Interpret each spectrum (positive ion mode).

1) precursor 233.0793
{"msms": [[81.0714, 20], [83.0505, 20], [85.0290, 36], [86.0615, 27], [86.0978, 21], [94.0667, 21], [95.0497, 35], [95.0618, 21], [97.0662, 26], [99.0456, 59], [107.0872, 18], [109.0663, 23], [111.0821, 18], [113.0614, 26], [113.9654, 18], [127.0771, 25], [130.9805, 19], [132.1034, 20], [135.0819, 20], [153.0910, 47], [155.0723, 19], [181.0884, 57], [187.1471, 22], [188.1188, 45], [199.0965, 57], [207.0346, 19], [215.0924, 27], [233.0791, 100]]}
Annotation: By mass alone: 95.0497 C6H7O+, 85.0290 C4H5O2+. tR 0.6 min.

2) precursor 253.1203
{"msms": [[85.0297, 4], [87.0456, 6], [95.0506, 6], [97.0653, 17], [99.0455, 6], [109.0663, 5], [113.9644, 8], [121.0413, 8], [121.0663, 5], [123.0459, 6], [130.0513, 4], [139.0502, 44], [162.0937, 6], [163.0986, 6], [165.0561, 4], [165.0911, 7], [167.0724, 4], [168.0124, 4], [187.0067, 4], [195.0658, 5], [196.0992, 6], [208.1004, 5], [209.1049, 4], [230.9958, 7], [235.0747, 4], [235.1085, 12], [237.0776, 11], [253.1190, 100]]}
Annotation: C12H17N2O4+; most likely C12H16N2O4 as [M+H]+. No structure assigned. tR 0.6 min.
Peak formulas, by exact mass: m/z 97.0653 C6H9O+ | m/z 139.0502 C6H7N2O2+ | m/z 163.0986 C10H13NO+• | m/z 165.0911 C10H13O2+ loss of C2H4N2O2 | m/z 195.0658 C10H11O4+ loss of C2H6N2 | m/z 209.1049 C11H15NO3+• | m/z 235.1085 C12H15N2O3+ loss of H2O | m/z 253.1190 C12H17N2O4+ precursor

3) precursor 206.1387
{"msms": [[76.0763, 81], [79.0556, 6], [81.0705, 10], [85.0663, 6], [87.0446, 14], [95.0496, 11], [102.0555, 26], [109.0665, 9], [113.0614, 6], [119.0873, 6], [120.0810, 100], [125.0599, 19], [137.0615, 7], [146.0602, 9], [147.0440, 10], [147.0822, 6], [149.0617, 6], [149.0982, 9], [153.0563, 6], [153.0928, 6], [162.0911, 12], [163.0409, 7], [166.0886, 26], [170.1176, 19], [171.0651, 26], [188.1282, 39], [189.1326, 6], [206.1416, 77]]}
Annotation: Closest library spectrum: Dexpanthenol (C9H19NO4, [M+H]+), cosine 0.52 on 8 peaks; too weak to name it. Ranked ion formulas (unconfirmed): C9H20NO4+ (58% of fragment height). If C9H20NO4+: main product ions: 188.1282 C9H18NO3+, 170.1176 C9H16NO2+, 125.0599 C7H9O2+, 120.0810 C8H10N+, 102.0555 C4H8NO2+, 95.0496 C6H7O+, 87.0446 C4H7O2+, 81.0705 C6H9+, 76.0763 C3H10NO+. Precursor loses H2O to 188.1282, 2 H2O to 170.1176. tR 0.6 min.

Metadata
Listed for the study as a whole: Homo sapiens, environmental samples
Acquired on: Orbitrap (Q-Exactive)
Preparation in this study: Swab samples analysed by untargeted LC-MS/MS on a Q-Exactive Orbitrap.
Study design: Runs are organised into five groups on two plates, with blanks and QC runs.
Sample metadata: material: swab
